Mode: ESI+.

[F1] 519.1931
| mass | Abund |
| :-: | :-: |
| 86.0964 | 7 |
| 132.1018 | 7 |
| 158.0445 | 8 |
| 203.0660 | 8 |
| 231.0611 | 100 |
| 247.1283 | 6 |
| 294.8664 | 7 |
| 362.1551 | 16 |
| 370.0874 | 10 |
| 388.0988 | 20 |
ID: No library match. Formula: undetermined. Low-mass fragments fit 132.1018 C6H14NO2+, 86.0964 C5H12N+. Collision energy 20.

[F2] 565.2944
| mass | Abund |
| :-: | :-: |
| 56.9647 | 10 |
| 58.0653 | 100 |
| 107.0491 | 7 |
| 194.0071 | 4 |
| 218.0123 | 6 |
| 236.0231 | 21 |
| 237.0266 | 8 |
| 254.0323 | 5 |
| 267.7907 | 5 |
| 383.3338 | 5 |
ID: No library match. Formula: undetermined. Low-mass fragments fit 107.0491 C7H7O+, 58.0653 C3H8N+. Collision energy 80.

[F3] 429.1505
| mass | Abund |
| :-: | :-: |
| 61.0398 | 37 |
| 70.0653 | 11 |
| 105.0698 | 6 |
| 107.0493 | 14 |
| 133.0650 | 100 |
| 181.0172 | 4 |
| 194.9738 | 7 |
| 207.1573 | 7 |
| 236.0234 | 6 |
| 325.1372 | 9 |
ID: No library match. Formula: undetermined. Low-mass fragments fit 107.0493 C7H7O+, 105.0698 C8H9+, 70.0653 C4H8N+. Collision energy 60.

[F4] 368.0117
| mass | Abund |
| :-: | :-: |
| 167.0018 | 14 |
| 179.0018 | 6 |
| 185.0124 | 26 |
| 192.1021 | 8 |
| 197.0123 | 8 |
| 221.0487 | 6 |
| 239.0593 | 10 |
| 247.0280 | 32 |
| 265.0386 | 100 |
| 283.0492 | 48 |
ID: Likely metal adduct ion. (p = 0.55). Collision energy 40.

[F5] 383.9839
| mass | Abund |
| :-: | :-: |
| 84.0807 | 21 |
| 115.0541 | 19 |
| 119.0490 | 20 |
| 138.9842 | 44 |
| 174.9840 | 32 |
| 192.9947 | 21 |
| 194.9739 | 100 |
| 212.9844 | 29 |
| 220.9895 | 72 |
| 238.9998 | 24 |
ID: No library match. Formula: undetermined. Low-mass fragments fit 119.0490 C8H7O+, 115.0541 C9H7+, 84.0807 C5H10N+. Collision energy 80.

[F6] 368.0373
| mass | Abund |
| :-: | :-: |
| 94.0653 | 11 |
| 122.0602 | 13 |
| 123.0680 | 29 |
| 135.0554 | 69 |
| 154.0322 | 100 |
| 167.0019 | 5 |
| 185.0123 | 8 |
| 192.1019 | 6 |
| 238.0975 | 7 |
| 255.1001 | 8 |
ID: Best ion formula, uncertain: C14H14N3O5S2+. (p = 0.52). Collision energy 60.
Fragment ions: m/z 192.1019 C11H14NO2+ | m/z 167.0019 C4H7O5S+ | m/z 154.0322 C7H8NOS+ | m/z 135.0554 C7H7N2O+ | m/z 123.0680 C7H9NO+• | m/z 122.0602 C7H8NO+ | m/z 94.0653 C6H8N+

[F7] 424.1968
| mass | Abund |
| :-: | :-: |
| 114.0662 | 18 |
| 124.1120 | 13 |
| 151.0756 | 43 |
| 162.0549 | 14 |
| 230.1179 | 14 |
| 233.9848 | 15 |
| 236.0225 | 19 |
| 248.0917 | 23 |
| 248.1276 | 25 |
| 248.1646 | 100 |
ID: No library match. Formula: undetermined. Precursor loses C6H8O6 to 248.1646. Low-mass fragments fit 151.0756 C9H11O2+, 124.1120 C8H14N+, 114.0662 C4H8N3O+. Collision energy 50.

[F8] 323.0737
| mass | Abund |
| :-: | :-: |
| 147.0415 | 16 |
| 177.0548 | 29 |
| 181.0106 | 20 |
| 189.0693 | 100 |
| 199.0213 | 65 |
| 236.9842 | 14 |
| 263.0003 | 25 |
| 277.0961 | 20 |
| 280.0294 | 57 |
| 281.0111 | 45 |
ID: Likely formula C13H16O8 ([M+Na]+, ion C13H16NaO8+). Much of the strong signal is not assigned to this ion. Collision energy 25.

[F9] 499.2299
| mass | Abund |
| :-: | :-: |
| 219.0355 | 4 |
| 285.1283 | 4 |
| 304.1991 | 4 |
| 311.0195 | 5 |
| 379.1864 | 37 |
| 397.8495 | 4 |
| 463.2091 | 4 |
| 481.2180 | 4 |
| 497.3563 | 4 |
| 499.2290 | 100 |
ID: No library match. Candidate ion formulas, none certain: C23H35N2O10+ 0.22. Precursor loses 2 H2O to 463.2091. Collision energy 20.

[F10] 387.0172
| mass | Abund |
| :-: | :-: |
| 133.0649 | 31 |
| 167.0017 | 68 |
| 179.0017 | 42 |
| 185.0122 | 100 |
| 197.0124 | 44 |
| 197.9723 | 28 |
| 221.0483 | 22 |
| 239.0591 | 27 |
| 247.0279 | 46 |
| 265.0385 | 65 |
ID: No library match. Formula: undetermined. Collision energy 60.

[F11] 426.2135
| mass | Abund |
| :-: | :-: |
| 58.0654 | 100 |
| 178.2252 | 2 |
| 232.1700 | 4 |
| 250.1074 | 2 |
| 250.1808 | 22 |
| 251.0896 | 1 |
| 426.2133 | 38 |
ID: Tentatively O-Desmethyltramadol glucuronide, CN(C)CC1CCCCC1(O)c1cccc(OC2OC(C(=O)O)C(O)C(O)C2O)c1 or a related isomer (C21H31NO8, [M+H]+). Class: Organooxygen compounds. (p = 0.51). Collision energy 25.
Fragment ions: m/z 426.2133 C21H32NO8+ (precursor) | m/z 250.1808 C15H24NO2+ | m/z 58.0654 C3H8N+
Chance of each structure for C21H31NO8 [M+H]+: O-Desmethyltramadol glucuronide, CN(C)CC1CCCCC1(O)c1cccc(OC2OC(C(=O)O)C(O)C(O)C2O)c1 0.51 | CN(C)CC1CCCCC1(OC1OC(C(=O)O)C(O)C(O)C1O)c1cccc(O)c1 0.11 | not listed 0.38

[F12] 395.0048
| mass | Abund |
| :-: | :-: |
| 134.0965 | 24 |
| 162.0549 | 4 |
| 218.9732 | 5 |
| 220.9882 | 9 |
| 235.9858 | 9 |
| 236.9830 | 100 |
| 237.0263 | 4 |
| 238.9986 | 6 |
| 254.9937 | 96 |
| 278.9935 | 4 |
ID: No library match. Candidate ion formulas, none certain: C13H13Cl2N2O8+ 0.51. If right, neutral C13H12Cl2N2O8, [M+H]+. Under C13H13Cl2N2O8+: main product ions: 278.9935 C9H9Cl2N2O4+, 254.9937 C7H9Cl2N2O4+, 238.9986 C7H9Cl2N2O3+, 236.9830 C7H7Cl2N2O3+, 220.9882 C7H7Cl2N2O2+, 218.9732 C7H5Cl2N2O2+, 162.0549 C9H8NO2+, 134.0965 C9H12N+. Collision energy 50.

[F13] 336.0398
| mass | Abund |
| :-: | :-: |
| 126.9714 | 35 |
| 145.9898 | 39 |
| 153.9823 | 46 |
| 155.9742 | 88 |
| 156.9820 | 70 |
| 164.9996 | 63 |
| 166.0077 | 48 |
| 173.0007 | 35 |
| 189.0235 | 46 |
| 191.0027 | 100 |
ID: Probably not a sample metabolite as such: iron adduct ion, FeC13H16N2O5+. (p = 0.84). Collision energy 50.

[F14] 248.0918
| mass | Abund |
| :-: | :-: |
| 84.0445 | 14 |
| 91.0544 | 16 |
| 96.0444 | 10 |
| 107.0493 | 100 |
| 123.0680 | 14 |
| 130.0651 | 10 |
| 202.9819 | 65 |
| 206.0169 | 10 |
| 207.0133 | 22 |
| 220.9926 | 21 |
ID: Best ion formula, uncertain: C13H14NO4+. (p = 0.60). Collision energy 50.
Fragment ions: m/z 130.0651 C9H8N+ | m/z 123.0680 C7H9NO+• | m/z 107.0493 C7H7O+ | m/z 96.0444 C5H6NO+ | m/z 91.0544 C7H7+ | m/z 84.0445 C4H6NO+

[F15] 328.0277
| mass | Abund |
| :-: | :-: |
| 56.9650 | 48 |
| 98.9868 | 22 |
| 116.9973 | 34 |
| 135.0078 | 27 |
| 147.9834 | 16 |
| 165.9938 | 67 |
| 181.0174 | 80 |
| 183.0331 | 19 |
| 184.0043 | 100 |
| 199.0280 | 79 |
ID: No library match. Formula: undetermined. Collision energy 60.

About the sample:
Organism listed for the study: Homo sapiens
Title: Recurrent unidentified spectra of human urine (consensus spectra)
